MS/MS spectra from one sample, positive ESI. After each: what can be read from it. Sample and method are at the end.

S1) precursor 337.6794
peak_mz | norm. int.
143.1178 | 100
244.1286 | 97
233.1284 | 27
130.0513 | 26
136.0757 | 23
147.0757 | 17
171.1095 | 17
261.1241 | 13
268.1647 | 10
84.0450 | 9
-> Low-mass fragments fit 84.0450 C4H6NO+. tR 125 s.

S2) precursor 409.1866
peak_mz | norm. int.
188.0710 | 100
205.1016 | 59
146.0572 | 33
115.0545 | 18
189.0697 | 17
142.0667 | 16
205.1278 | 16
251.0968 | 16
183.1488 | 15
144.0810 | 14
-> C22H25N4O4+; most likely C22H24N4O4 as [M+H]+. No structure assigned. Estimated probability 0.84. tR 37 s.
Annotated peaks: 115.0545 C9H7+; 144.0810 C10H10N+; 183.1488 C10H19N2O+; 188.0710 C11H10NO2+; 189.0697 C15H9+; 205.1016 C16H13+; 205.1278 C7H17N4O3+

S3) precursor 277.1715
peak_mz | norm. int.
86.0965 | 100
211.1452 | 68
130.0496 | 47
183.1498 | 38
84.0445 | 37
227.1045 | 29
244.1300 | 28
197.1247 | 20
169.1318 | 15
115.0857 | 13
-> Low-mass fragments fit 86.0965 C5H12N+, 84.0445 C4H6NO+. tR 127 s.

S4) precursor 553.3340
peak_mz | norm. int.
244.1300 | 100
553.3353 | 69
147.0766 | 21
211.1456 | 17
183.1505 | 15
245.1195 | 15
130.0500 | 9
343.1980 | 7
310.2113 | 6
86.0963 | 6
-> [M+H]+ of C26H44N6O7; a weak lead is CC(C)CC(N)C(=O)N1CCCC1C(=O)NC(C(=O)N1CCCC1C(=O)NC(CCC(N)=O)C(=O)O)C(C)C or something close to it. Estimated probability 0.53. tR 126 s.
Annotated peaks: 86.0963 C5H12N+; 130.0500 C5H8NO3+; 147.0766 C5H11N2O3+; 310.2113 C16H28N3O3+; 553.3353 precursor
Possible structures for C26H44N6O7 [M+H]+ (probability): 0.53 CC(C)CC(N)C(=O)N1CCCC1C(=O)NC(C(=O)N1CCCC1C(=O)NC(CCC(N)=O)C(=O)O)C(C)C; 0.07 CCC(C)C(N)C(=O)N1CCCC1C(=O)NC(C(=O)N1CCCC1C(=O)NC(CCC(N)=O)C(=O)O)C(C)C (in silico); 0.40 something else

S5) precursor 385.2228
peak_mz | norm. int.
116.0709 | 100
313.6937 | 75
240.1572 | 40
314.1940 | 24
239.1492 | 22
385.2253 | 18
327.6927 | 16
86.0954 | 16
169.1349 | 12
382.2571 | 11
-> Low-mass fragments fit 116.0709 C5H10NO2+, 86.0954 C5H12N+. tR 132 s.

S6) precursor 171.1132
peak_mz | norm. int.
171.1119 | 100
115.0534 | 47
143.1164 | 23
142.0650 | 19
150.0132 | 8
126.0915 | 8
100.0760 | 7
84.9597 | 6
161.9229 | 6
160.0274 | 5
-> Ion formula probably C8H15N2O2+. A better scan would help confirm this. tR 35 s.

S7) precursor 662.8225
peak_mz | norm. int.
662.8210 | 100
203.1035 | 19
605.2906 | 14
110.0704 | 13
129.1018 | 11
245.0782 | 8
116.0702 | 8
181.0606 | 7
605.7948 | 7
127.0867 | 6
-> Low-mass fragments fit 116.0702 C5H10NO2+. tR 126 s.

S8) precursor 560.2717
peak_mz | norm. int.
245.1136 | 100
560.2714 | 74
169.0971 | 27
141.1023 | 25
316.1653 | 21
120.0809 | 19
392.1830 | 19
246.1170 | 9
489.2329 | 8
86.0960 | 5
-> Likely CC(N)C(=O)N1CCCC1C(=O)NC(Cc1ccccc1)C(=O)N1CCCC1C(=O)NC(CCC(=O)O)C(=O)O or a close isomer (C27H37N5O8, [M+H]+). Class: Polypeptides. Estimated probability 0.77. tR 130 s.
Annotated peaks: 86.0960 C5H12N+; 120.0809 C8H10N+; 141.1023 C7H13N2O+; 169.0971 C8H13N2O2+; 245.1136 C10H17N2O5+; 316.1653 C17H22N3O3+; 489.2329 C24H33N4O7+; 560.2714 precursor
Possible structures for C27H37N5O8 [M+H]+ (probability): 0.77 CC(N)C(=O)N1CCCC1C(=O)NC(Cc1ccccc1)C(=O)N1CCCC1C(=O)NC(CCC(=O)O)C(=O)O; 0.23 something else

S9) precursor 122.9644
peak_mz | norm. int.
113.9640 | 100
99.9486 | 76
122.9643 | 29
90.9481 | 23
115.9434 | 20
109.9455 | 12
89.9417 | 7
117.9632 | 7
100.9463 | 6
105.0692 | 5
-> Likely inorganic or metal-containing ion. Estimated probability 0.80. tR 591 s.

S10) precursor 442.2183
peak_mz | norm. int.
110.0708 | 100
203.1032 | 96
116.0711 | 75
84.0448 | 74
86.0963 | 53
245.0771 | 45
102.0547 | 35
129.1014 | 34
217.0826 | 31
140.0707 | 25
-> Low-mass fragments fit 116.0711 C5H10NO2+, 102.0547 C4H8NO2+, 86.0963 C5H12N+, 84.0448 C4H6NO+. Ranked ion formulas (unconfirmed): C20H32N3O8+ 0.11. tR 125 s.

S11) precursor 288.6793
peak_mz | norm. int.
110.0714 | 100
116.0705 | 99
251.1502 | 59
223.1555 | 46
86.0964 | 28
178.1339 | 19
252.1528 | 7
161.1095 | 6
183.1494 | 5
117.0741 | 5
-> Low-mass fragments fit 86.0964 C5H12N+. tR 134 s.

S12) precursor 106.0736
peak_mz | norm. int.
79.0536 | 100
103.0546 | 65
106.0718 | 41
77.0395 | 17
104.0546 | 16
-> C8H9+; most likely C8H10O as [M+H-H2O]+. No structure assigned. What was isolated is the M+1 isotope of that ion. Estimated probability 0.80. tR 577 s.

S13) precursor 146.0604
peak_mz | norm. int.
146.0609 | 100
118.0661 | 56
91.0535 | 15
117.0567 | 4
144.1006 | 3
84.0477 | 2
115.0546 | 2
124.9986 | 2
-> Composition C9H8NO+; not identified further. A better scan would help confirm this. tR 36 s.

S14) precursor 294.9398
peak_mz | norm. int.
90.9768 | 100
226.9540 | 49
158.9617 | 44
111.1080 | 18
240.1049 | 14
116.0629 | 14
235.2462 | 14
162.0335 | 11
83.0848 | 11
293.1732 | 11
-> Low-mass fragments fit 83.0848 C6H11+. tR 583 s.

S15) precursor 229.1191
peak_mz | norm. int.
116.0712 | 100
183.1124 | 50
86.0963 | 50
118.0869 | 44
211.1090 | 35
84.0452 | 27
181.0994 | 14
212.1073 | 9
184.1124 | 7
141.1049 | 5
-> C10H17N2O4+; most likely C10H16N2O4 as [M+H]+. No structure assigned. A better scan would help confirm this. Estimated probability 0.90. tR 38 s.
Annotated peaks: 84.0452 C4H6NO+; 86.0963 C5H12N+; 116.0712 C5H10NO2+; 118.0869 C5H12NO2+; 183.1124 C9H15N2O2+
Possible structures for C10H16N2O4 [M+H]+ (probability): 0.06 3-(3,6-dioxo-5-propan-2-ylpiperazin-2-yl)propanoic acid, CC(C)C1NC(=O)C(CCC(=O)O)NC1=O; 0.04 Pyroglutamylvaline, CC(C)C(NC(=O)C1CCC(=O)N1)C(=O)O; 0.90 something else

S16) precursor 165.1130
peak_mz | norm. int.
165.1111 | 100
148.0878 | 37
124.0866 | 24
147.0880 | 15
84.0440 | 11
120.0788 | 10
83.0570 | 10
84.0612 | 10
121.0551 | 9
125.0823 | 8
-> No confident match or formula. tR 580 s.

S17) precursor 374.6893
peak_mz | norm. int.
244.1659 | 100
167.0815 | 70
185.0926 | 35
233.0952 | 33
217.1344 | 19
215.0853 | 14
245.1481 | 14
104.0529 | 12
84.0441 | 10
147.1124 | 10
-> Low-mass fragments fit 84.0441 C4H6NO+. tR 130 s.

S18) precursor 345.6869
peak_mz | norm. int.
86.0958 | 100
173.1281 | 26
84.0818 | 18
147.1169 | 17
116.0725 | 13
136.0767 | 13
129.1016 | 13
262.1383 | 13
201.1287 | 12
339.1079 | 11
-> Low-mass fragments fit 86.0958 C5H12N+. tR 38 s.

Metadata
Study organism: Homo sapiens
Mass spectrometer: maXis
This injection: method: C18 reverse phase, positive ESI, maXis Impact HD; medium: brain heart infusion broth; setting: aerobic; material: culture supernatant; strain: Microbacterium sp. F0373; extract: SPE, 100% methanol elution
Study: HMP cultures full set
Keywords: bacteria, cultures, gut
MassIVE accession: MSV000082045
